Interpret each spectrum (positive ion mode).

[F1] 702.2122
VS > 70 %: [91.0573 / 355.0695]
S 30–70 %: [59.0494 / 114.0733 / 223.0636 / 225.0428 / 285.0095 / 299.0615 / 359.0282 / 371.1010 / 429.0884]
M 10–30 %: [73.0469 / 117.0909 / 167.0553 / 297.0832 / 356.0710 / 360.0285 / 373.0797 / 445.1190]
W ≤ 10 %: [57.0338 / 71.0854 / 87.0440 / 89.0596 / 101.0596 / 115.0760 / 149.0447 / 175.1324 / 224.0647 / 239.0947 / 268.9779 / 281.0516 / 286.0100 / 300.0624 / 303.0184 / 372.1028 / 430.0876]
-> Reads as siloxane background ion. Estimated probability 0.95. Eluted at 573 s.

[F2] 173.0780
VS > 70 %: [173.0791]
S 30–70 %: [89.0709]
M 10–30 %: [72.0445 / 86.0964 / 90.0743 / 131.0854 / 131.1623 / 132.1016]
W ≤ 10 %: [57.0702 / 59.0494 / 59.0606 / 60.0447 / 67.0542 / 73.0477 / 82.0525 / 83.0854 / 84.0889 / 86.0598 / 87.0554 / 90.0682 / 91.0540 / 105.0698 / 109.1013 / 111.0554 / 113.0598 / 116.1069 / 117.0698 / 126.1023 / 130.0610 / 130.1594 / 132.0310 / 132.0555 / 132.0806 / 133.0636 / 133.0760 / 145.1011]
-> Low-mass fragments fit 111.0554 C5H7N2O+, 59.0494 C3H7O+, 57.0702 C4H9+. Eluted at 573 s.

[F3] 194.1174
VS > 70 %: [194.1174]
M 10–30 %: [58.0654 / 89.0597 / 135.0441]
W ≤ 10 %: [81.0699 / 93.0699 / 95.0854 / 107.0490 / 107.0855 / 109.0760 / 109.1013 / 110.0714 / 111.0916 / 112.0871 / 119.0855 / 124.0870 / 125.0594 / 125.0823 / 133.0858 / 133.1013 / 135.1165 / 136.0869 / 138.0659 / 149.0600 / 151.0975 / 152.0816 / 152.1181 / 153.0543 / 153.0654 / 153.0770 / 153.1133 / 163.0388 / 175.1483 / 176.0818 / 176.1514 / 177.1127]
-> C11H16NO2+; most likely C11H15NO2 as [M+H]+. No structure assigned. Estimated probability 0.84. Eluted at 574 s.
Possible structures for C11H15NO2 [M+H]+ (probability): 0.09 1,3-Benzodioxolylbutanamine, CCC(N)Cc1ccc2c(c1)OCO2; 0.04 CNC(C)Cc1cccc(C(=O)O)c1 (in silico); 0.87 none of these
Peaks: m/z 58.0654 C3H8N+; m/z 81.0699 C6H9+; m/z 93.0699 C7H9+; m/z 95.0854 C7H11+ loss of C4H5NO2; m/z 107.0490 C7H7O+ loss of C4H9NO; m/z 107.0855 C8H11+ loss of C3H5NO2; m/z 109.1013 C8H13+ loss of C3H3NO2; m/z 119.0855 C9H11+ loss of C2H5NO2; m/z 125.0594 C7H9O2+ loss of C4H7N; m/z 133.1013 C10H13+ loss of CH3NO2; m/z 135.0441 C8H7O2+ loss of C3H9N; m/z 135.1165 C10H15+ loss of CHNO2; m/z 149.0600 C9H9O2+ loss of C2H7N; m/z 194.1174 C11H16NO2+ precursor

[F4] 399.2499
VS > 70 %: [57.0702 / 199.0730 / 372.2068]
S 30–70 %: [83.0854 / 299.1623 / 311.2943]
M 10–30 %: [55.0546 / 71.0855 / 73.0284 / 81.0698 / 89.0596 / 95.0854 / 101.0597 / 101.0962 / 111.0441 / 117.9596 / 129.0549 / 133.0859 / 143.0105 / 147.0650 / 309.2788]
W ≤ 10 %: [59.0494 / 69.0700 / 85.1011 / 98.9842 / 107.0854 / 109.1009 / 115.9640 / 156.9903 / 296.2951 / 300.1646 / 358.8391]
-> Best structure, with high confidence: Tri(butoxyethyl)phosphate, CCCCOCCOP(=O)(OCCOCCCC)OCCOCCCC (C18H39O7P, [M+H]+). Likely class: Organic phosphoric acids and derivatives. Estimated probability 0.91. Eluted at 575 s.
Possible structures for C18H39O7P [M+H]+ (probability): 0.91 Tri(butoxyethyl)phosphate, CCCCOCCOP(=O)(OCCOCCCC)OCCOCCCC; 0.09 none of these
Peaks: m/z 55.0546 C4H7+; m/z 57.0702 C4H9+; m/z 59.0494 C3H7O+; m/z 69.0700 C5H9+; m/z 71.0855 C5H11+; m/z 73.0284 C3H5O2+; m/z 81.0698 C6H9+; m/z 83.0854 C6H11+; m/z 85.1011 C6H13+; m/z 89.0596 C4H9O2+; m/z 95.0854 C7H11+; m/z 98.9842 H4O4P+; m/z 101.0597 C5H9O2+; m/z 101.0962 C6H13O+; m/z 107.0854 C8H11+; m/z 109.1009 C8H13+; m/z 111.0441 C6H7O2+; m/z 129.0549 C6H9O3+; m/z 133.0859 C6H13O3+; m/z 143.0105 C2H8O5P+; m/z 147.0650 C6H11O4+; m/z 156.9903 C2H6O6P+; m/z 199.0730 C6H16O5P+; m/z 299.1623 C12H28O6P+

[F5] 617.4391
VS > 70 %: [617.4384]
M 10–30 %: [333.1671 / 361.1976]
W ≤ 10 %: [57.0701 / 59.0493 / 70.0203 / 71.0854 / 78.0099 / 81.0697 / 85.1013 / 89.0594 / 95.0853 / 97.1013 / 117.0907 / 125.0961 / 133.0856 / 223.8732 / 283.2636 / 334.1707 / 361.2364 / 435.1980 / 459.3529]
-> Best ion formula, uncertain: C35H62NaO7+. Another ion of the same compound would help confirm this. Estimated probability 0.63. Eluted at 577 s.
Peaks: m/z 57.0701 C4H9+; m/z 59.0493 C3H7O+; m/z 71.0854 C5H11+; m/z 81.0697 C6H9+; m/z 85.1013 C6H13+; m/z 95.0853 C7H11+; m/z 97.1013 C7H13+; m/z 117.0907 C6H13O2+; m/z 125.0961 C8H13O+; m/z 283.2636 C18H35O2+; m/z 333.1671 C17H26NaO5+; m/z 361.1976 C19H30NaO5+; m/z 361.2364 C22H33O4+; m/z 617.4384 C35H62NaO7+ precursor

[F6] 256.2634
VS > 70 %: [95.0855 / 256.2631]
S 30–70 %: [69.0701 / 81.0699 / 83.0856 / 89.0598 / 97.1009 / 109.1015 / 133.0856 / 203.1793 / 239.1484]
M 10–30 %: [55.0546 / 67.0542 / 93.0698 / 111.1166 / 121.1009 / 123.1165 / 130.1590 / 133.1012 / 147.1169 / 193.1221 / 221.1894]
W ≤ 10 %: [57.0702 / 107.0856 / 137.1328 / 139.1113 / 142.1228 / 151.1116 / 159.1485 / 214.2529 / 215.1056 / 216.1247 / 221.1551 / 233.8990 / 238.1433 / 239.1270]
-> Best ion formula, uncertain: C16H34NO+. Estimated probability 0.81. Eluted at 579 s.
Peaks: m/z 55.0546 C4H7+; m/z 57.0702 C4H9+; m/z 67.0542 C5H7+; m/z 69.0701 C5H9+; m/z 81.0699 C6H9+; m/z 83.0856 C6H11+; m/z 93.0698 C7H9+; m/z 95.0855 C7H11+; m/z 97.1009 C7H13+; m/z 107.0856 C8H11+; m/z 109.1015 C8H13+; m/z 111.1166 C8H15+; m/z 121.1009 C9H13+; m/z 123.1165 C9H15+; m/z 130.1590 C8H20N+; m/z 137.1328 C10H17+; m/z 139.1113 C9H15O+; m/z 142.1228 C8H16NO+; m/z 214.2529 C14H32N+ loss of C2H2O; m/z 256.2631 C16H34NO+ precursor

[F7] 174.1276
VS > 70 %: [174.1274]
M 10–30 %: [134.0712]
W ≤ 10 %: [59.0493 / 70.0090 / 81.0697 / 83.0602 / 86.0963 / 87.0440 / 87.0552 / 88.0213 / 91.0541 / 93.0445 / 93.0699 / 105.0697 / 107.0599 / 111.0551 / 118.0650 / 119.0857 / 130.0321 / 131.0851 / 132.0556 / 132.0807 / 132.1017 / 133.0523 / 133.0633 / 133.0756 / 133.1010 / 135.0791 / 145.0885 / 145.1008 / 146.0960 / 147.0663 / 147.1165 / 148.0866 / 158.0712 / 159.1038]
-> Best ion formula, uncertain: C12H16N+. Eluted at 579 s.

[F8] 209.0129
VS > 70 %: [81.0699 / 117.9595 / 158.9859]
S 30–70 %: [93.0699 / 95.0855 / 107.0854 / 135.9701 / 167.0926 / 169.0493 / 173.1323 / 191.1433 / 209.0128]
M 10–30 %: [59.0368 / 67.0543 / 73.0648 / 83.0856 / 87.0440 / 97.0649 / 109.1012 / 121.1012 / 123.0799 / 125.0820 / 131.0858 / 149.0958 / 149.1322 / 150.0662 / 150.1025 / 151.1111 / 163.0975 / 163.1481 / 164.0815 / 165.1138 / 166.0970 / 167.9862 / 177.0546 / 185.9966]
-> Low-mass fragments fit 87.0440 C4H7O2+, 73.0648 C4H9O+, 67.0543 C5H7+. Eluted at 580 s.

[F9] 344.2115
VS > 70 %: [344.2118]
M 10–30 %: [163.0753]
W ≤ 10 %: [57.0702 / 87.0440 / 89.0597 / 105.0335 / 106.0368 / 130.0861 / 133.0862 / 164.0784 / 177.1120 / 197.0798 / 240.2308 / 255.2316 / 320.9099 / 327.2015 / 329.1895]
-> Low-mass fragments fit 133.0862 C6H13O3+, 130.0861 C6H12NO2+, 89.0597 C4H9O2+. Commonly read as 133.0862 (polyethylene glycol unit), 89.0597 (polyethylene glycol unit), though other structures fit. Eluted at 581 s.

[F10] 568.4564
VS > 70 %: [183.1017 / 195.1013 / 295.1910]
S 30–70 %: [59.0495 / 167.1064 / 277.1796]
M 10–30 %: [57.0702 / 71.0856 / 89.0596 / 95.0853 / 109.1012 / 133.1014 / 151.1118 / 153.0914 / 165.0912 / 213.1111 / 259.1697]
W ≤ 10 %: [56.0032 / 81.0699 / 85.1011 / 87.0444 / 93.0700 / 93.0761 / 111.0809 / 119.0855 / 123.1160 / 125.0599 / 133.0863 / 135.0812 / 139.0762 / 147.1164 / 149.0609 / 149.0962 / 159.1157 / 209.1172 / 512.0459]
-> C33H62NO6+; most likely C33H58O6 as [M+NH4]+. No structure assigned. Estimated probability 0.90. Eluted at 582 s.
Peaks: m/z 57.0702 C4H9+; m/z 59.0495 C3H7O+; m/z 71.0856 C5H11+; m/z 81.0699 C6H9+; m/z 85.1011 C6H13+; m/z 87.0444 C4H7O2+; m/z 93.0700 C7H9+; m/z 95.0853 C7H11+; m/z 109.1012 C8H13+; m/z 111.0809 C7H11O+; m/z 119.0855 C9H11+; m/z 123.1160 C9H15+; m/z 125.0599 C7H9O2+; m/z 133.1014 C10H13+; m/z 135.0812 C9H11O+; m/z 139.0762 C8H11O2+; m/z 147.1164 C11H15+; m/z 149.0962 C10H13O+; m/z 151.1118 C10H15O+; m/z 153.0914 C9H13O2+; m/z 165.0912 C10H13O2+; m/z 167.1064 C10H15O2+; m/z 183.1017 C10H15O3+; m/z 195.1013 C11H15O3+; m/z 209.1172 C12H17O3+; m/z 213.1111 C11H17O4+; m/z 259.1697 C17H23O2+; m/z 277.1796 C17H25O3+; m/z 295.1910 C17H27O4+

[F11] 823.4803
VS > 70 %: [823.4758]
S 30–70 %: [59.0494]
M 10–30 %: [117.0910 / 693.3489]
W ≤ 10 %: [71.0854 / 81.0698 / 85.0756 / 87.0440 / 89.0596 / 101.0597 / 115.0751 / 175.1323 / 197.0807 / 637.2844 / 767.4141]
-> Low-mass fragments fit 117.0910 C6H13O2+, 115.0751 C6H11O2+, 89.0596 C4H9O2+, 87.0440 C4H7O2+, 71.0854 C5H11+, 59.0494 C3H7O+. Eluted at 582 s.

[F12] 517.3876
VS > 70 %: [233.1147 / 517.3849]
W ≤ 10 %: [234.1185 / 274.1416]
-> Best ion formula, uncertain: C30H54NaO5+. Another ion of the same compound would help confirm this. Estimated probability 0.60. Eluted at 583 s.
Peaks: m/z 233.1147 C12H18NaO3+; m/z 517.3849 C30H54NaO5+ precursor

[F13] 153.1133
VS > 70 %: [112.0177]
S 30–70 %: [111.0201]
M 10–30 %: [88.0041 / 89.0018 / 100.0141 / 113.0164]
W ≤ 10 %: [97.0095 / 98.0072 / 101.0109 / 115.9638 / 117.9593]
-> The ion is C7H13N4+. This scan alone may not settle the call. Some main peaks are unassigned, so the spectrum may be mixed. Eluted at 583 s.

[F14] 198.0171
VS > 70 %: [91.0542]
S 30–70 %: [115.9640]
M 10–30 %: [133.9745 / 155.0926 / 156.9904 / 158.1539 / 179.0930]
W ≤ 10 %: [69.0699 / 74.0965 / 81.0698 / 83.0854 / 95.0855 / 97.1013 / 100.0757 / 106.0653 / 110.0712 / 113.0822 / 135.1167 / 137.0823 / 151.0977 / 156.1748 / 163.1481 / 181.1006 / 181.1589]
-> No confident match or formula. Eluted at 584 s.

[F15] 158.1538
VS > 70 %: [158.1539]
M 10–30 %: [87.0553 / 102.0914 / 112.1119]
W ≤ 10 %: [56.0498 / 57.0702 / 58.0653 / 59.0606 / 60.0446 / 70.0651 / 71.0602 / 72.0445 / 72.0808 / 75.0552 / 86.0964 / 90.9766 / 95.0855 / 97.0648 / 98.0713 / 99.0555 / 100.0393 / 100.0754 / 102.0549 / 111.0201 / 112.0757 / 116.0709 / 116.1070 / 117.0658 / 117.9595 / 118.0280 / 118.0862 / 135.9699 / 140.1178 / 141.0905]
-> C9H20NO+; most likely C9H19NO as [M+H]+. No structure assigned. Estimated probability 0.95. Eluted at 584 s.
Peaks: m/z 56.0498 C3H6N+; m/z 57.0702 C4H9+; m/z 58.0653 C3H8N+; m/z 60.0446 C2H6NO+ loss of C7H14; m/z 70.0651 C4H8N+ loss of C5H12O; m/z 72.0445 C3H6NO+ loss of C6H14; m/z 72.0808 C4H10N+ loss of C5H10O; m/z 86.0964 C5H12N+ loss of C4H8O; m/z 95.0855 C7H11+ loss of C2H9NO; m/z 100.0754 C5H10NO+ loss of C4H10; m/z 102.0914 C5H12NO+ loss of C4H8; m/z 112.1119 C7H14N+ loss of C2H6O; m/z 116.1070 C6H14NO+ loss of C3H6; m/z 158.1539 C9H20NO+ precursor

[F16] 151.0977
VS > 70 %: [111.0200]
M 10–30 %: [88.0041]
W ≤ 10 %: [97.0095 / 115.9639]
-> The ion is C7H11N4+. This scan alone may not settle the call. Some main peaks are unassigned, so the spectrum may be mixed. Eluted at 585 s.

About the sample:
Source given for the study: built environment
Instrument: Q Exactive
Method: C18 positive ESI Q Exactive Plus
Extract: 50% ethanol
Surface location: flag
Setting: office building
Material: metal surface swab
Study: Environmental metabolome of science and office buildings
